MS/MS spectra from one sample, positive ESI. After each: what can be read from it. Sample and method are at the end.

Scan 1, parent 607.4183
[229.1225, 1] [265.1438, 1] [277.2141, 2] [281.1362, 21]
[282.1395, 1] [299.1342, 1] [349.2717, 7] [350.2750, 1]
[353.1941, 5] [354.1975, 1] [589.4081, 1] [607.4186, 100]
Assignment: Unknown. Retention time: 426 s.

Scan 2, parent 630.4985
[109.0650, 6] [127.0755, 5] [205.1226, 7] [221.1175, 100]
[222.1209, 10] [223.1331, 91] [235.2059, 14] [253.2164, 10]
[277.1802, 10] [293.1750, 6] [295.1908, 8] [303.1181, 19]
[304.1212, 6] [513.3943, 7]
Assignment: Low-mass fragments fit 127.0755 C7H11O2+, 109.0650 C7H9O+. Retention time: 426 s.

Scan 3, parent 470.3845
[111.0806, 24](C7H11O+) [113.0962, 13](C7H13O+) [147.1169, 18](C11H15+) [161.1327, 9](C12H17+)
[217.1953, 32](C16H25+) [235.2059, 100](C16H27O+) [236.2092, 12] [253.2164, 86](C16H29O2+)
[254.2198, 11] [277.2165, 27] [295.2270, 15](C18H31O3+) [371.2948, 62](C25H39O2+)
[372.2981, 14] [389.3054, 26](C25H41O3+)
Assignment: C27H52NO5+; most likely C27H48O5 as [M+NH4]+. No structure assigned. Retention time: 426 s.

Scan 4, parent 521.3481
[107.0857, 13](C8H11+) [119.0857, 16](C9H11+) [147.1170, 18](C11H15+) [161.0964, 16](C11H13O+)
[161.1328, 19](C12H17+) [179.0705, 36](C10H11O3+) [179.1068, 33](C11H15O2+) [197.0810, 100](C10H13O4+)
[209.1176, 31](C12H17O3+) [217.1955, 22](C16H25+) [235.2060, 42](C16H27O+) [251.1283, 24](C14H19O4+)
[253.2165, 18](C16H29O2+) [307.2637, 15](C20H35O2+)
Assignment: Best ion formula, uncertain: C30H49O7+. Retention time: 428 s.

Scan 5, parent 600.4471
[205.1224, 10](C13H17O2+) [217.1953, 8](C16H25+) [221.1175, 13](C13H17O3+) [222.1208, 9]
[223.1330, 100](C13H19O3+) [224.1363, 8] [235.2057, 23](C16H27O+) [253.2163, 15](C16H29O2+)
[277.1800, 16](C17H25O3+) [277.2160, 4](C18H29O2+) [295.1906, 9](C17H27O4+) [345.2789, 7]
[511.3782, 7](C33H51O4+) [529.3887, 5](C33H53O5+)
Assignment: C33H62NO8+; most likely C33H58O8 as [M+NH4]+. No structure assigned. Retention time: 431 s.

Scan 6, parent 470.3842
[111.0806, 33](C7H11O+) [113.0961, 12](C7H13O+) [123.0806, 11](C8H11O+) [123.1168, 11](C9H15+)
[147.1170, 35](C11H15+) [161.1327, 15](C12H17+) [217.1957, 34](C16H25+) [235.2060, 100](C16H27O+)
[236.2092, 14] [253.2166, 85](C16H29O2+) [277.2165, 45] [295.2266, 21](C18H31O3+)
[371.2948, 61](C25H39O2+) [389.3057, 23](C25H41O3+)
Assignment: C27H52NO5+; most likely C27H48O5 as [M+NH4]+. No structure assigned. Retention time: 432 s.

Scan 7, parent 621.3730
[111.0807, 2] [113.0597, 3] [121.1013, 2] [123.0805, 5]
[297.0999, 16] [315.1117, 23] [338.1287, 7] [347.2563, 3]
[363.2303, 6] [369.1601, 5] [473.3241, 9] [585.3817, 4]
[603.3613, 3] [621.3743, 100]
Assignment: Neutral losses: H2O to 603.3613. Low-mass fragments fit 123.0805 C8H11O+, 121.1013 C9H13+, 113.0597 C6H9O2+, 111.0807 C7H11O+. Retention time: 435 s.

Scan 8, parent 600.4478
[161.1326, 4] [205.1225, 9](C13H17O2+) [217.1954, 8](C16H25+) [223.1331, 100](C13H19O3+)
[224.1364, 8] [235.2059, 23](C16H27O+) [253.2164, 15](C16H29O2+) [277.1801, 16](C17H25O3+)
[277.2162, 5](C18H29O2+) [295.1907, 10](C17H27O4+) [345.2791, 7] [493.3682, 4]
[511.3786, 8](C33H51O4+) [529.3889, 6](C33H53O5+)
Assignment: C33H62NO8+; most likely C33H58O8 as [M+NH4]+. No structure assigned. Retention time: 436 s.

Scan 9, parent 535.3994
[119.0856, 38](C9H11+) [121.0649, 27](C8H9O+) [133.1013, 17](C10H13+) [137.0962, 20](C9H13O+)
[175.1119, 49](C12H15O+) [193.1224, 100](C12H17O2+) [211.1330, 42](C12H19O3+) [217.1953, 18](C16H25+)
[223.1695, 18](C14H23O2+) [235.2058, 44](C16H27O+) [247.1694, 19](C16H23O2+) [253.2164, 18](C16H29O2+)
[265.1801, 14](C16H25O3+) [499.3787, 14](C32H51O4+)
Assignment: C32H55O6+; most likely C32H54O6 as [M+H]+. No structure assigned. Retention time: 441 s.

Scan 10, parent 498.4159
[121.1013, 11](C9H13+) [123.1169, 12](C9H15+) [139.1119, 34](C9H15O+) [147.1170, 13](C11H15+)
[161.1326, 12](C12H17+) [183.1383, 13](C11H19O2+) [217.1953, 33](C16H25+) [235.2059, 100](C16H27O+)
[236.2091, 11] [253.2165, 78](C16H29O2+) [277.2167, 13] [345.2792, 12]
[399.3260, 10](C27H43O2+) [417.3369, 26](C27H45O3+)
Assignment: C29H56NO5+; most likely C29H52O5 as [M+NH4]+. No structure assigned. Retention time: 443 s.

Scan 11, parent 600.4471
[193.1224, 7](C12H17O2+) [205.1225, 11](C13H17O2+) [217.1953, 7](C16H25+) [221.1175, 4]
[223.1331, 100](C13H19O3+) [224.1365, 7] [235.2059, 22](C16H27O+) [253.2164, 16](C16H29O2+)
[277.1801, 16](C17H25O3+) [277.2163, 7](C18H29O2+) [295.1906, 10](C17H27O4+) [345.2791, 7]
[511.3784, 8](C33H51O4+) [529.3890, 9](C33H53O5+)
Assignment: C33H62NO8+; most likely C33H58O8 as [M+NH4]+. No structure assigned. Retention time: 443 s.

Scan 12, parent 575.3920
[113.0599, 2](C6H9O2+) [121.1012, 1](C9H13+) [123.0803, 2](C8H11O+) [137.0963, 1](C9H13O+)
[169.0865, 1](C9H13O3+) [251.1257, 18](C12H20NaO4+) [252.1290, 1] [275.1984, 9](C16H28NaO2+)
[276.2028, 1] [323.1831, 5](C16H28NaO5+) [347.2560, 18](C20H36NaO3+) [348.2600, 2]
[557.3812, 2](C32H54NaO6+) [575.3922, 100](C32H56NaO7+ (precursor))
Assignment: C32H56NaO7+; most likely C32H56O7 as [M+Na]+. No structure assigned. This scan alone may not settle the call. Retention time: 446 s.

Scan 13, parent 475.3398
[109.1012, 1] [111.0805, 1] [113.0597, 1] [123.0806, 2](C8H11O+)
[123.1169, 1] [151.0731, 3](C7H12NaO2+) [169.0858, 1] [223.1307, 2](C11H20NaO3+)
[275.1985, 28](C16H28NaO2+) [276.2022, 2] [347.2560, 34](C20H36NaO3+) [348.2595, 5]
[457.3290, 1] [475.3398, 100](C27H48NaO5+ (precursor))
Assignment: C27H48NaO5+; most likely C27H48O5 as [M+Na]+. No structure assigned. Another ion of the same compound would help confirm this. Retention time: 447 s.

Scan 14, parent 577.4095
[111.0805, 1](C7H11O+) [121.1013, 1](C9H13+) [123.0806, 2](C8H11O+) [139.0757, 1](C8H11O2+)
[169.0861, 1](C9H13O3+) [223.1331, 2](C13H19O3+) [251.1257, 4] [305.1729, 5]
[323.1833, 5] [348.2595, 1] [349.2715, 1] [559.3976, 13](C34H55O6+)
[560.4001, 3] [577.4079, 100](C34H57O7+ (precursor))
Assignment: Best ion formula, uncertain: C34H57O7+. This scan alone may not settle the call. Retention time: 448 s.

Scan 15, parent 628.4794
[109.1012, 8](C8H13+) [123.0417, 15] [123.0805, 14](C8H11O+) [205.1226, 12](C13H17O2+)
[221.1175, 36](C13H17O3+) [222.1208, 11] [223.1332, 100](C13H19O3+) [224.1365, 10]
[235.2062, 19](C16H27O+) [237.1487, 28](C14H21O3+) [253.2165, 15](C16H29O2+) [277.1802, 11](C17H25O3+)
[303.1183, 21] [529.3889, 11](C33H53O5+)
Assignment: C35H66NO8+; most likely C35H62O8 as [M+NH4]+. No structure assigned. Retention time: 449 s.

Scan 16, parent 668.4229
[111.0441, 10](C6H7O2+) [111.0806, 5](C7H11O+) [117.0547, 8](C5H9O3+) [123.0806, 8](C8H11O+)
[129.0546, 18](C6H9O3+) [135.1169, 21](C10H15+) [153.1275, 71](C10H17O+) [154.1309, 6]
[163.0603, 19](C6H11O5+) [171.1382, 100](C10H19O2+) [172.1414, 7] [189.1487, 8](C10H21O3+)
[239.0917, 7](C12H15O5+) [275.1126, 5](C12H19O7+)
Assignment: Tentatively Rha-Rha-C10-C10, CCCCCCCC(CC(=O)O)OC(=O)CC(CCCCCCC)OC1OC(C)C(O)C(O)C1OC1OC(C)C(O)C(O)C1O or a related isomer (C32H58O13, [M+NH4]+). Retention time: 451 s.
Candidates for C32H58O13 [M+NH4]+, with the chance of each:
0.35 Rha-Rha-C10-C10, CCCCCCCC(CC(=O)O)OC(=O)CC(CCCCCCC)OC1OC(C)C(O)C(O)C1OC1OC(C)C(O)C(O)C1O
0.09 CCCCCCCC(CC(=O)O)OC(=O)CC(CCCCCCC)OC1OC(C)C(O)C(OC2OC(C)C(O)C(O)C2O)C1O
0.56 other

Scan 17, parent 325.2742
[107.0857, 27](C8H11+) [109.1013, 31](C8H13+) [119.0858, 21](C9H11+) [121.1013, 32](C9H13+)
[123.0806, 20](C8H11O+) [123.1170, 29](C9H15+) [133.1013, 30](C10H13+) [135.1169, 15](C10H15+)
[161.1327, 56](C12H17+) [217.1956, 62] [235.2060, 100](C16H27O+) [253.2166, 25](C16H29O2+)
[261.8951, 38] [307.2635, 22](C20H35O2+)
Assignment: C20H37O3+; most likely C20H36O3 as [M+H]+. No structure assigned. Retention time: 454 s.

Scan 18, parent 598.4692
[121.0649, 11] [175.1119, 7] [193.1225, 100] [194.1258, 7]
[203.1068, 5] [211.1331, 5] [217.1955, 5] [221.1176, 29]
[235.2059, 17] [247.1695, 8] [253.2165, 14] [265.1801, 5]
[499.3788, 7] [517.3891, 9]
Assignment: Candidate ion formulas, none certain: C34H64NO7+ (89% of fragment height). Low-mass fragments fit 121.0649 C8H9O+. Retention time: 457 s.

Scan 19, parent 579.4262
[107.0857, 8](C8H11+) [121.1013, 10](C9H13+) [131.0858, 11](C10H11+) [133.1013, 9](C10H13+)
[159.1170, 10](C12H15+) [177.1276, 9](C12H17O+) [205.1226, 31](C13H17O2+) [217.1955, 12](C16H25+)
[219.1382, 10](C14H19O2+) [223.1331, 22](C13H19O3+) [235.2060, 26](C16H27O+) [237.1488, 100](C14H21O3+)
[277.1802, 18](C17H25O3+) [345.2790, 8](C23H37O2+)
Assignment: Best ion formula, uncertain: C34H59O7+. Retention time: 471 s.

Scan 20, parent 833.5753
[118.1227, 36](C6H16NO+) [125.0963, 8](C8H13O+) [153.1275, 27](C10H17O+) [169.1337, 12](C9H17N2O+)
[171.1382, 11](C10H19O2+) [212.1284, 14](C11H18NO3+) [212.1647, 32](C12H22NO2+) [240.1597, 100](C13H22NO3+)
[321.2539, 27](C19H33N2O2+) [339.2643, 8](C19H35N2O3+) [491.3844, 10](C29H51N2O4+) [570.4005, 7](C31H56NO8+)
[651.4951, 53](C37H67N2O7+) [652.4980, 14]
Assignment: C43H81N2O13+; most likely C43H80N2O13 as [M+H]+. No structure assigned. Retention time: 478 s.

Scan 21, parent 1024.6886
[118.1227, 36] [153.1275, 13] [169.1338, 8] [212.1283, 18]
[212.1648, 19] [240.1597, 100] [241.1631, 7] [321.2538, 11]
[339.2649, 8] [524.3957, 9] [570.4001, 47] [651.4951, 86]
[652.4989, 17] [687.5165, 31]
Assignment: Low-mass fragments fit 169.1338 C9H17N2O+, 153.1275 C10H17O+, 118.1227 C6H16NO+. Retention time: 479 s.

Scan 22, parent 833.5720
[118.1227, 35](C6H16NO+) [153.1276, 30](C10H17O+) [169.1338, 13](C9H17N2O+) [171.1382, 10](C10H19O2+)
[212.1282, 12](C11H18NO3+) [212.1647, 27](C12H22NO2+) [240.1597, 100](C13H22NO3+) [241.1628, 7]
[321.2541, 23](C19H33N2O2+) [339.2643, 7](C19H35N2O3+) [509.3968, 9](C29H53N2O5+) [570.3990, 8](C31H56NO8+)
[651.4948, 50](C37H67N2O7+) [652.4991, 9]
Assignment: C43H81N2O13+; most likely C43H80N2O13 as [M+H]+. No structure assigned. Retention time: 480 s.

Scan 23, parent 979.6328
[118.1228, 29](C6H16NO+) [153.1275, 21](C10H17O+) [169.1337, 8](C9H17N2O+) [171.1382, 8](C10H19O2+)
[212.1284, 15](C11H18NO3+) [212.1647, 24](C12H22NO2+) [240.1597, 100](C13H22NO3+) [241.1631, 7]
[321.2541, 17](C19H33N2O2+) [491.3846, 8](C29H51N2O4+) [570.4008, 22](C31H56NO8+) [651.4951, 75](C37H67N2O7+)
[652.4984, 16] [687.5161, 13](C37H71N2O9+)
Assignment: C49H91N2O17+; most likely C49H90N2O17 as [M+H]+. No structure assigned. Retention time: 482 s.

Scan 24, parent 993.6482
[118.1226, 31](C6H16NO+) [139.1117, 9](C9H15O+) [153.1274, 20](C10H17O+) [169.1336, 8](C9H17N2O+)
[171.1380, 8](C10H19O2+) [212.1646, 25](C12H22NO2+) [226.1439, 18](C12H20NO3+) [240.1595, 100](C13H22NO3+)
[258.1701, 7](C13H24NO4+) [321.2538, 18](C19H33N2O2+) [584.4160, 20](C32H58NO8+) [665.5102, 69](C38H69N2O7+)
[666.5134, 15] [701.5313, 12](C38H73N2O9+)
Assignment: Best ion formula, uncertain: C50H93N2O17+. Retention time: 486 s.

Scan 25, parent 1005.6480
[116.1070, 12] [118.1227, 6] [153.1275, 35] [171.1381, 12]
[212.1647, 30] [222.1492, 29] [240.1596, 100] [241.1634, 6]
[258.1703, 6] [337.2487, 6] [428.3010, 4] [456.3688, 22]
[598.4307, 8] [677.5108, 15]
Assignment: Low-mass fragments fit 171.1381 C10H19O2+, 153.1275 C10H17O+, 118.1227 C6H16NO+, 116.1070 C6H14NO+. Retention time: 487 s.

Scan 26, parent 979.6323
[118.1228, 36](C6H16NO+) [153.1275, 24](C10H17O+) [169.1337, 8](C9H17N2O+) [171.1383, 8](C10H19O2+)
[212.1286, 18](C11H18NO3+) [212.1648, 28](C12H22NO2+) [240.1597, 100](C13H22NO3+) [241.1627, 8]
[321.2542, 20](C19H33N2O2+) [339.2646, 9](C19H35N2O3+) [570.4006, 24](C31H56NO8+) [651.4951, 70](C37H67N2O7+)
[652.4994, 16] [687.5165, 10](C37H71N2O9+)
Assignment: C49H91N2O17+; most likely C49H90N2O17 as [M+H]+. No structure assigned. Retention time: 487 s.

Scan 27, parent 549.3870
[361.2464, 1] [379.2570, 21](C19H36N2NaO4+) [380.2604, 3] [432.2723, 1]
[519.3779, 1] [531.3770, 1](C29H52N2NaO5+) [549.3876, 100](C29H54N2NaO6+ (precursor))
Assignment: Best ion formula, uncertain: C29H54N2NaO6+. Retention time: 488 s.

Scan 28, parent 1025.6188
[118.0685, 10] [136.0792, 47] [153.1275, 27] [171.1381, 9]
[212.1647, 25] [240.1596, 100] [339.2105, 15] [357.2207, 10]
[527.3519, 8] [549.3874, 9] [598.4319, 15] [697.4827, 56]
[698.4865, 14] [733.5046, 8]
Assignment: Low-mass fragments fit 171.1381 C10H19O2+, 153.1275 C10H17O+. Retention time: 489 s.

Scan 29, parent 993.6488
[104.1071, 10](C5H14NO+) [118.1227, 14](C6H16NO+) [153.1276, 23](C10H17O+) [171.1380, 12](C10H19O2+)
[212.1646, 29](C12H22NO2+) [240.1596, 100](C13H22NO3+) [241.1631, 10] [307.2384, 17](C18H31N2O2+)
[477.3698, 9](C28H49N2O4+) [584.4164, 8](C32H58NO8+) [598.4318, 9](C33H60NO8+) [665.5105, 77](C38H69N2O7+)
[666.5140, 17] [701.5320, 11](C38H73N2O9+)
Assignment: Best ion formula, uncertain: C50H93N2O17+. Retention time: 493 s.

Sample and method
Organism or sample type: Variovorax sp. YR750
Instrument: Q Exactive
This injection: material: culture supernatant; medium: R2A; method: C18 reverse phase, positive mode, Q Exactive; strain: Variovorax sp. YR750; extract: methanol-water (1:1)
Study: Populus trees 153 microbial isolates
Repository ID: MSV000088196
